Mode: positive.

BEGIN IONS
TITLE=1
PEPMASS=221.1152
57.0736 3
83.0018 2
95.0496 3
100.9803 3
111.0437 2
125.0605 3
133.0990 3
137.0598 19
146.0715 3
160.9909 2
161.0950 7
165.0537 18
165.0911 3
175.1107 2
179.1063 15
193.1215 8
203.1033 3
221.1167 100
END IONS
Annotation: Likely formula C13H16O3 ([M+H]+, ion C13H17O3+). Confidence 0.89. tR 47 s.
Fragment ions: 221.1167: C13H17O3+ precursor | 193.1215: C12H17O2+ loss of CO | 179.1063: C11H15O2+ loss of C2H2O | 175.1107: C12H15O+ loss of CH2O2 | 165.0911: C10H13O2+ loss of C3H4O | 165.0537: C9H9O3+ loss of C4H8 | 161.0950: C11H13O+ loss of C2H4O2 | 146.0715: C10H10O+• | 137.0598: C8H9O2+ loss of C5H8O | 111.0437: C6H7O2+ loss of C7H10O | 95.0496: C6H7O+ loss of C7H10O2

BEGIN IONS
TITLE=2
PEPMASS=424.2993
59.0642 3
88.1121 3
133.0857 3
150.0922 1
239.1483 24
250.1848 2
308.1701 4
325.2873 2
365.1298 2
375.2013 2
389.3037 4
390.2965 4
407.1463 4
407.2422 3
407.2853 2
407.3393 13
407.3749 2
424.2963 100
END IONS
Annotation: Fragments with one fitting formula: 88.1121 C5H14N+. tR 51 s.

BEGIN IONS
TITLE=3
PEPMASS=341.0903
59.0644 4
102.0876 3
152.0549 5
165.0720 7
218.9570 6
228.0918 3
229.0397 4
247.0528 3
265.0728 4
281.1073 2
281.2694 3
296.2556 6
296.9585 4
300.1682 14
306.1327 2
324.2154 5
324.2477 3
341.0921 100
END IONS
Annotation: No confident match or formula. tR 53 s.

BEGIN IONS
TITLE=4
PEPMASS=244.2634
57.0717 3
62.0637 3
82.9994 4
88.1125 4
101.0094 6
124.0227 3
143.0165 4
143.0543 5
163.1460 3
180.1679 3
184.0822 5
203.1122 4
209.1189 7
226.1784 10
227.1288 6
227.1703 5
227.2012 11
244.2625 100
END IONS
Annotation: Fragments with one fitting formula: 88.1125 C5H14N+. tR 57 s.

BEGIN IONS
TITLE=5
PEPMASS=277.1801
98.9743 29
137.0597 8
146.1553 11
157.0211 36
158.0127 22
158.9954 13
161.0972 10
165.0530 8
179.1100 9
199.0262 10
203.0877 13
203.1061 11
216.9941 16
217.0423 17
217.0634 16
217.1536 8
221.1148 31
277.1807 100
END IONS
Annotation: Composition C17H25O3+; not identified further. This scan alone may not settle the call. tR 58 s.

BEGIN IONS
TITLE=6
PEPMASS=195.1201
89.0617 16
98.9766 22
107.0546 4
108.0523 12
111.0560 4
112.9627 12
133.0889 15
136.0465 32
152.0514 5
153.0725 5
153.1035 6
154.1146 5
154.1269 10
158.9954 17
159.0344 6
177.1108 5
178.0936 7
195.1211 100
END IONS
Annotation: Mass differences fit NH3 to 178.0936, H2O to 177.1108, C3H6 to 153.0725, C3H9N to 136.0465. tR 60 s.

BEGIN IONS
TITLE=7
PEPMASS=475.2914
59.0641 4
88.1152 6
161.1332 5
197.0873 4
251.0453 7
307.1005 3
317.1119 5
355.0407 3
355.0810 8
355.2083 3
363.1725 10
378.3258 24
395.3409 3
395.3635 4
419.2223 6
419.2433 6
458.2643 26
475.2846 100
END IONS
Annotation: Mass differences fit NH3 to 458.2643. Fragments with one fitting formula: 161.1332 C12H17+. tR 62 s.

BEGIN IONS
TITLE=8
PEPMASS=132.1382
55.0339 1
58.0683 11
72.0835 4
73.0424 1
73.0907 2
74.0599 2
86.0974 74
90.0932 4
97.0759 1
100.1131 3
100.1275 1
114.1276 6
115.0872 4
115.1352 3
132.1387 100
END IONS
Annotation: Composition C7H18NO+; not identified further. This scan alone may not settle the call. tR 62 s.

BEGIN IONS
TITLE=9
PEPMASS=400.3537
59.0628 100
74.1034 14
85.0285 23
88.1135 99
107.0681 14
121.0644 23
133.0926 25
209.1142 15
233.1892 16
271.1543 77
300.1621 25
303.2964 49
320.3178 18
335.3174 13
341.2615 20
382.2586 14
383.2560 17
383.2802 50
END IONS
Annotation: Fragments with one fitting formula: 85.0285 C4H5O2+. tR 76 s.

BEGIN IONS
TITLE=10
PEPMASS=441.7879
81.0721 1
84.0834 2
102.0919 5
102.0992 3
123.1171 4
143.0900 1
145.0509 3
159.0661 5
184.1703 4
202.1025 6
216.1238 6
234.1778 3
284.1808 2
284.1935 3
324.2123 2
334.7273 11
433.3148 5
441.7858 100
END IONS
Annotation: Fragments with one fitting formula: 123.1171 C9H15+, 102.0919 C5H12NO+. tR 87 s.

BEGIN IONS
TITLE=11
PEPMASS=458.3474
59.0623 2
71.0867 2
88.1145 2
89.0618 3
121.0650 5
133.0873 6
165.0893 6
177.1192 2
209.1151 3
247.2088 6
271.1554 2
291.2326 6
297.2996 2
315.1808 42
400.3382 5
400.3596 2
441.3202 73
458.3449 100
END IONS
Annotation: Mass differences fit NH3 to 441.3202. Fragments with one fitting formula: 121.0650 C8H9O+. tR 87 s.

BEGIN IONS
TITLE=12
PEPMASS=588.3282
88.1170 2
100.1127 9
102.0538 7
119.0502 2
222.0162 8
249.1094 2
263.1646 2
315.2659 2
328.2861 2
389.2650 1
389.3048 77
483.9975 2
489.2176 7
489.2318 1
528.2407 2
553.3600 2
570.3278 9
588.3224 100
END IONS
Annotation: Fragments with one fitting formula: 102.0538 C4H8NO2+, 100.1127 C6H14N+. tR 88 s.

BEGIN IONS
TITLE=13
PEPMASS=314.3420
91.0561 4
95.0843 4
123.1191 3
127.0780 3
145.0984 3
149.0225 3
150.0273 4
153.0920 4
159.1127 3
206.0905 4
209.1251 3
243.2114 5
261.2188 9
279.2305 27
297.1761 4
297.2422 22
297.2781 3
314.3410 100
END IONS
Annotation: No annotation. tR 93 s.

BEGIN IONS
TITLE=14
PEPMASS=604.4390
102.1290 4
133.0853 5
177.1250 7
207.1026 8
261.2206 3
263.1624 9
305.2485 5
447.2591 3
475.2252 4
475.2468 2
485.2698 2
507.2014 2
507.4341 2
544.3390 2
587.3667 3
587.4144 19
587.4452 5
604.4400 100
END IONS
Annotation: Mass differences fit NH3 to 587.4144. tR 98 s.

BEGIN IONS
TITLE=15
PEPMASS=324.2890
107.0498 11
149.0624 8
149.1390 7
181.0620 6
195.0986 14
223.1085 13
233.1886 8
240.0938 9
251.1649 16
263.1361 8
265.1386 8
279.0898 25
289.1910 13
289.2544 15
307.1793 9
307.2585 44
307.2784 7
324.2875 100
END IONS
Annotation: Ion formula probably C20H38NO2+. tR 101 s.

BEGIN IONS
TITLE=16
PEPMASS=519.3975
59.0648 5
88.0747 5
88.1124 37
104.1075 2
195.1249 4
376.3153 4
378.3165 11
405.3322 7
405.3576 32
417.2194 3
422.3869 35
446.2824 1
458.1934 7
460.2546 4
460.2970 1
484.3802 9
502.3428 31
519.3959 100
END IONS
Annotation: Fragments with one fitting formula: 104.1075 C5H14NO+, 88.1124 C5H14N+, 88.0747 C4H10NO+. tR 111 s.

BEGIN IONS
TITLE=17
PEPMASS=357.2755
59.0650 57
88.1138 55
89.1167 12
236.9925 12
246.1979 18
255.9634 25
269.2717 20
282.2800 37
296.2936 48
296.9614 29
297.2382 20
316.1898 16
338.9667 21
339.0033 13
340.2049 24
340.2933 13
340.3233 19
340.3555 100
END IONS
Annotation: Unknown. tR 123 s.

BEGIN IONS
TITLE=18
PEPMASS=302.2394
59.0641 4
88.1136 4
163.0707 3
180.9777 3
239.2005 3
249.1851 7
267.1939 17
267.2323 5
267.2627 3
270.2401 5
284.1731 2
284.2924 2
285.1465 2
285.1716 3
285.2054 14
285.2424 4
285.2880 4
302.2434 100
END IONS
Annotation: Unassigned. tR 129 s.

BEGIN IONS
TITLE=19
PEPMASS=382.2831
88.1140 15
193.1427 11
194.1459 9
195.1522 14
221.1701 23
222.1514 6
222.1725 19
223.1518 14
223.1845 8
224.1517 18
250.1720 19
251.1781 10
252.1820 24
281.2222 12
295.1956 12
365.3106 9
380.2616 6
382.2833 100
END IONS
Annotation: Unassigned. tR 131 s.

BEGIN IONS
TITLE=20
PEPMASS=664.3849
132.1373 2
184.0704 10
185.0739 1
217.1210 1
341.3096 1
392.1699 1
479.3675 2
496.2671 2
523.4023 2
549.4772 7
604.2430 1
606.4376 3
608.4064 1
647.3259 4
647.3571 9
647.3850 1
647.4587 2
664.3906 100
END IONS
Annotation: Mass differences fit NH3 to 647.3571. Fragments with one fitting formula: 132.1373 C7H18NO+. tR 132 s.

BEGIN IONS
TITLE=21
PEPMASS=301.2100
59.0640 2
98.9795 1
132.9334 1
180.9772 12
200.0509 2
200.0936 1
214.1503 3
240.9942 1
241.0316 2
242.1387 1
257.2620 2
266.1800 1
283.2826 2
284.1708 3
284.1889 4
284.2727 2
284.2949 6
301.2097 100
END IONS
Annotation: Not annotated. tR 136 s.

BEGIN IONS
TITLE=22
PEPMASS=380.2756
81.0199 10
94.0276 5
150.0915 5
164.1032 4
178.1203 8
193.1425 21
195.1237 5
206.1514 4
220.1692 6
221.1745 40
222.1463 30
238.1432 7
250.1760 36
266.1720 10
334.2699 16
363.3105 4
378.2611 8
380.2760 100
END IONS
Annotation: Mass differences fit CH2O2 to 334.2699. Fragments with one fitting formula: 150.0915 C9H12NO+. tR 136 s.

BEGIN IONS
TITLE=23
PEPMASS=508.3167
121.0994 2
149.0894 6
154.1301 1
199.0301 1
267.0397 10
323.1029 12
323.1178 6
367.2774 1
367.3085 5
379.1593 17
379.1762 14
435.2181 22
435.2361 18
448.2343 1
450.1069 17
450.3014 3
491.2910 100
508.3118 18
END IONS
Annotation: Ion formula probably C28H47NO5P+. Confidence 0.56. tR 137 s.
Fragment ions: 508.3118: C28H47NO5P+ precursor | 491.2910: C28H44O5P+ loss of NH3 | 323.1029: C16H20O5P+ loss of C12H27N | 267.0397: C12H12O5P+

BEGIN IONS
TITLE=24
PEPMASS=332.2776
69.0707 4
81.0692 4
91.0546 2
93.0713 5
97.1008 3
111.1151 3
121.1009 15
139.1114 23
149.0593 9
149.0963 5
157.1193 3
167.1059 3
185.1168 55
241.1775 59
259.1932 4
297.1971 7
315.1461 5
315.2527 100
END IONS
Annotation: Likely Dibutyl sebacate, CCCCOC(=O)CCCCCCCCC(=O)OCCCC (C18H34O4, [M+NH4]+). Likely class: Fatty Acyls. Confidence 0.72. tR 138 s.
Chance of each structure for C18H34O4 [M+NH4]+: Dibutyl sebacate, CCCCOC(=O)CCCCCCCCC(=O)OCCCC 72% | 10-octoxy-10-oxodecanoic acid, CCCCCCCCOC(=O)CCCCCCCCC(=O)O 3% | CC(C)COC(=O)CC(C)CCC(C)CC(=O)OCC(C)C (in silico) 3% | other 22%
Fragment ions: 315.2527: C18H35O4+ loss of NH3 | 149.0963: C10H13O+ loss of C8H25NO3 | 139.1114: C9H15O+ loss of C9H23NO3 | 121.1009: C9H13+ | 69.0707: C5H9+

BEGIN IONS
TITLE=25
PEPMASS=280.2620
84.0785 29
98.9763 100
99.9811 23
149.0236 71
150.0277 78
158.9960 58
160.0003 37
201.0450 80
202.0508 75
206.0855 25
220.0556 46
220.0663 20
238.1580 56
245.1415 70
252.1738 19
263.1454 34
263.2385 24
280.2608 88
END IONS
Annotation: Ion formula probably C18H34NO+. This scan alone may not settle the call. tR 143 s.

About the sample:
Organism or sample type: Homo sapiens
Strain: GSC 8-11
Genotype: ACADM knockdown (shACADM4)
Material: cultured cells
Study: Metabolomics Workbench ST000819 - GNPS - Looking for changes in lipid levels with knock out of ACADM (shACADM) (part II)
